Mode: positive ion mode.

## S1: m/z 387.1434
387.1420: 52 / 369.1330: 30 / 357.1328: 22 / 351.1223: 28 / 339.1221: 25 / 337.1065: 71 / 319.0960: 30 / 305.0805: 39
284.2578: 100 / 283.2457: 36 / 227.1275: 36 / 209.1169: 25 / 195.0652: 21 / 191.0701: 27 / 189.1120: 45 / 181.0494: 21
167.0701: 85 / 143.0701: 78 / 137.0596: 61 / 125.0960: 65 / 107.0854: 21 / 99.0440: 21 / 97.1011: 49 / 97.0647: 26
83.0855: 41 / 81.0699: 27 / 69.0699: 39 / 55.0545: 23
Likely formula C21H22O7 ([M+H]+, ion C21H23O7+). Confidence 0.75. Retention 4.4 min.
Peak formulas, by exact mass: 55.0545 = C4H7+; 69.0699 = C5H9+; 81.0699 = C6H9+; 83.0855 = C6H11+; 97.0647 = C6H9O+; 97.1011 = C7H13+; 99.0440 = C5H7O2+; 107.0854 = C8H11+; 125.0960 = C8H13O+; 137.0596 = C8H9O2+; 143.0701 = C7H11O3+; 167.0701 = C9H11O3+; 181.0494 = C9H9O4+; 189.1120 = C9H17O4+; 191.0701 = C11H11O3+; 195.0652 = C10H11O4+; 209.1169 = C12H17O3+; 305.0805 = C19H13O4+ (loss of C2H10O3); 319.0960 = C20H15O4+ (loss of CH8O3); 337.1065 = C20H17O5+ (loss of CH6O2); 339.1221 = C20H19O5+ (loss of CH4O2); 351.1223 = C21H19O5+ (loss of 2 H2O); 357.1328 = C20H21O6+ (loss of CH2O); 369.1330 = C21H21O6+ (loss of H2O); 387.1420 = precursor

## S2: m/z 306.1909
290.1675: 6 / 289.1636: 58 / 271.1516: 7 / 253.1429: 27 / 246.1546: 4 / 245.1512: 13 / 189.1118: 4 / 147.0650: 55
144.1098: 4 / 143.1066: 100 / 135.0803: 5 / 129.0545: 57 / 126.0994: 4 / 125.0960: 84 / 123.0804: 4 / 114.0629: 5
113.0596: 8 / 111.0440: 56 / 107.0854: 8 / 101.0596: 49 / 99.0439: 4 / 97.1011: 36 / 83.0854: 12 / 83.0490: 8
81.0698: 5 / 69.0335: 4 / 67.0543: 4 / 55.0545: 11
[M+NH4]+ of C14H24O6; a weak lead is Mono(2-ethyl-5-carboxypentyl) adipate, CCC(CCCC(=O)O)COC(=O)CCCCC(=O)O or something close to it. Confidence 0.51. Retention 4.4 min.
Peak formulas, by exact mass: 55.0545 = C4H7+; 69.0335 = C4H5O+; 81.0698 = C6H9+; 83.0490 = C5H7O+; 83.0854 = C6H11+; 97.1011 = C7H13+; 101.0596 = C5H9O2+; 107.0854 = C8H11+; 111.0440 = C6H7O2+; 113.0596 = C6H9O2+; 125.0960 = C8H13O+; 129.0545 = C6H9O3+; 135.0803 = C9H11O+; 143.1066 = C8H15O2+; 147.0650 = C6H11O4+; 253.1429 = C14H21O4+ (loss of 2 H2O + NH3); 289.1636 = C14H25O6+ (loss of NH3)
Ranked candidates for C14H24O6 [M+NH4]+: 11% Mono(2-ethyl-5-carboxypentyl) adipate, CCC(CCCC(=O)O)COC(=O)CCCCC(=O)O; 4% 2-hydroxy-2-(4-hydroxyheptyl)-1,3-dioxonane-4,9-dione, CCCC(O)CCCC1(O)OC(=O)CCCCC(=O)O1; 85% none of these

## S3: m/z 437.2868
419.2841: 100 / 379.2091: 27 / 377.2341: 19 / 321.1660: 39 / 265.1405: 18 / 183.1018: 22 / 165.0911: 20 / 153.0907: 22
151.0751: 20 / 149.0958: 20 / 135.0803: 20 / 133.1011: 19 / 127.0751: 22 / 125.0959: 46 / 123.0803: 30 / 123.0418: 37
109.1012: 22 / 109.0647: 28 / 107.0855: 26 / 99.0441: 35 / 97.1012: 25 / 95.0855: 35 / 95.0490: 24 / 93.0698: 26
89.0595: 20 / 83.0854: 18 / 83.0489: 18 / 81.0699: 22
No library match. No confident formula. Small ions: 165.0911 C10H13O2+, 149.0958 C10H13O+, 135.0803 C9H11O+, 133.1011 C10H13+, 127.0751 C7H11O2+, 125.0959 C8H13O+, 123.0803 C8H11O+, 109.1012 C8H13+, 109.0647 C7H9O+, 107.0855 C8H11+, 99.0441 C5H7O2+, 97.1012 C7H13+, 95.0855 C7H11+, 95.0490 C6H7O+, 93.0698 C7H9+, 89.0595 C4H9O2+, 83.0854 C6H11+, 83.0489 C5H7O+, 81.0699 C6H9+. Possible markers: 89.0595 (polyethylene glycol unit). Retention 4.4 min.

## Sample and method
Source given for the study: built environment
MS platform: Q Exactive
Setting: office building
Extract: 50% ethanol
Surface location: building_door_handle
Material: metal surface swab
Method: C18 positive ESI Q Exactive Plus
Study: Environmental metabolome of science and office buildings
